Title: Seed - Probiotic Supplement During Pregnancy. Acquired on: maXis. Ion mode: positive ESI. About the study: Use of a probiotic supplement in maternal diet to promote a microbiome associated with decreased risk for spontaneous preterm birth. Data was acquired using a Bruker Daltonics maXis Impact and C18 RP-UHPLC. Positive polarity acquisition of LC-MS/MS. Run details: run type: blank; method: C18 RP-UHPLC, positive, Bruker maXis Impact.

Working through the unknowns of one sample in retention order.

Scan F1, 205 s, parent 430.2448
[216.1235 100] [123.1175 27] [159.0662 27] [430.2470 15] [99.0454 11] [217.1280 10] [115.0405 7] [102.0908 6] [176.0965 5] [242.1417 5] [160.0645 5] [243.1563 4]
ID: [M+H]+ of C21H35NO8, probably COC(=O)CCC(=O)OCCN1C(C)(C)CC(OC(=O)CCC(=O)OC)CC1(C)C.
Peaks:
99.0454 C5H7O2+
102.0908 C5H12NO+
115.0405 C5H7O3+ from *C(=O)CCC(=O)OC
123.1175 C9H15+
159.0662 C7H11O4+ from *CCOC(=O)CCC(=O)OC
216.1235 C10H18NO4+
242.1417 C12H20NO4+ (C9H16O4 lost)
430.2470 C21H36NO8+ (precursor)
Structure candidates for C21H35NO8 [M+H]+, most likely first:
COC(=O)CCC(=O)OCCN1C(C)(C)CC(OC(=O)CCC(=O)OC)CC1(C)C, p=78%
other, p=22%

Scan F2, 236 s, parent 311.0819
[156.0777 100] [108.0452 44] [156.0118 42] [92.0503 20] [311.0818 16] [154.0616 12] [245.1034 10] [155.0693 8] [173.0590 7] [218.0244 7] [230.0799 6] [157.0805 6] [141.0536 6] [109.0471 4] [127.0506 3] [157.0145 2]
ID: [M+H]+ of C12H14N4O4S, probably Sulfadimethoxine, COc1cc(NS(=O)(=O)c2ccc(N)cc2)nc(OC)n1.
Peaks:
92.0503 C6H6N+ from *c1ccc(N)cc1
108.0452 C6H6NO+
154.0616 C6H8N3O2+ from *Nc1cc(OC)nc(OC)n1
156.0118 C6H6NO2S+ from *S(=O)(=O)c1ccc(N)cc1
156.0777 C6H10N3O2+ from *Nc1cc(OC)nc(OC)n1
218.0244 C6H8N3O4S+ from *S(=O)(=O)Nc1cc(OC)nc(OC)n1
245.1034 C12H13N4O2+ (H2O2S lost)
311.0818 C12H15N4O4S+ (precursor)
Structure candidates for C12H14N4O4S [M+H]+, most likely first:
Sulfadimethoxine, COc1cc(NS(=O)(=O)c2ccc(N)cc2)nc(OC)n1, p=79%
sulphamoprine, COc1cc(OC)nc(NS(=O)(=O)c2ccc(N)cc2)n1, p=9%
Sulfadoxine, COc1ncnc(NS(=O)(=O)c2ccc(N)cc2)c1OC, p=5%
other, p=7%

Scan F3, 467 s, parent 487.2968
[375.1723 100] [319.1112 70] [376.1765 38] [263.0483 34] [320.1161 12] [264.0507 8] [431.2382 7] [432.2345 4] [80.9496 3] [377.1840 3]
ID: [M+H]+ of C29H43O4P; best candidate, uncertain: CC(C)(C)c1cc2c(c(C(C)(C)C)c1)OP(=O)(O)Oc1c(cc(C(C)(C)C)cc1C(C)(C)C)C2. Likely class: Organic phosphoric acids and derivatives.
Peaks:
319.1112 C17H20O4P+ (C12H24 lost)
375.1723 C21H28O4P+ (C8H16 lost)
431.2382 C25H36O4P+ (C4H8 lost)
Structure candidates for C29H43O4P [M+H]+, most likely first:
CC(C)(C)c1cc2c(c(C(C)(C)C)c1)OP(=O)(O)Oc1c(cc(C(C)(C)C)cc1C(C)(C)C)C2, p=58%
other, p=42%

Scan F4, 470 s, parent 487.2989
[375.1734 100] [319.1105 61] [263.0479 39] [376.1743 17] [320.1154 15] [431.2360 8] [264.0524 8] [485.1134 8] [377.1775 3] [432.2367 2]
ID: [M+H]+ of C29H43O4P; best candidate, uncertain: CC(C)(C)c1cc2c(c(C(C)(C)C)c1)OP(=O)(O)Oc1c(cc(C(C)(C)C)cc1C(C)(C)C)C2.
Peaks:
319.1105 C17H20O4P+ (C12H24 lost)
375.1734 C21H28O4P+ (C8H16 lost)
431.2360 C25H36O4P+ (C4H8 lost)
Structure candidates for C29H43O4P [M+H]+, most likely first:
CC(C)(C)c1cc2c(c(C(C)(C)C)c1)OP(=O)(O)Oc1c(cc(C(C)(C)C)cc1C(C)(C)C)C2, p=58%
other, p=42%

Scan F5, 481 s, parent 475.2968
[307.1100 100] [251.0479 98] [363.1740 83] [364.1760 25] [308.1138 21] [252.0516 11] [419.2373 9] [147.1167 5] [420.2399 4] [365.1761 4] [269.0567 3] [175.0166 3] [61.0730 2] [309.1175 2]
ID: [M+H]+ of C28H43O4P; best candidate, uncertain: bis(2,4-ditert-butylphenyl) hydrogen phosphate, CC(C)(C)c1ccc(OP(=O)(O)Oc2ccc(C(C)(C)C)cc2C(C)(C)C)c(C(C)(C)C)c1. Likely class: Organic phosphoric acids and derivatives.
Peaks:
147.1167 C11H15+
307.1100 C16H20O4P+ (C12H24 lost)
363.1740 C20H28O4P+ (C8H16 lost)
419.2373 C24H36O4P+ (C4H8 lost)
Structure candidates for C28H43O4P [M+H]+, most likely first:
bis(2,4-ditert-butylphenyl) hydrogen phosphate, CC(C)(C)c1ccc(OP(=O)(O)Oc2ccc(C(C)(C)C)cc2C(C)(C)C)c(C(C)(C)C)c1, p=57%
other, p=43%

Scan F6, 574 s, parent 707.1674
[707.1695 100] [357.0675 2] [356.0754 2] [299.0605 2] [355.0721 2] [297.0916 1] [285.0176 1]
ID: Reads as siloxane background ion.

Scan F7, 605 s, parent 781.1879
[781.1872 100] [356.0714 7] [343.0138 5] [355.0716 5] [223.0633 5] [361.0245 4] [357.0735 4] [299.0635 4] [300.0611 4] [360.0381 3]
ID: Reads as siloxane background ion. A better scan would help confirm this.

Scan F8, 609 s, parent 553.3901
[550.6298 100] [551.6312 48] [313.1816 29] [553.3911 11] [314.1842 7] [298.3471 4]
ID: Tentative composition C30H58NaO5S+. A better scan would help confirm this. Some main peaks are unassigned, so the spectrum may be mixed.
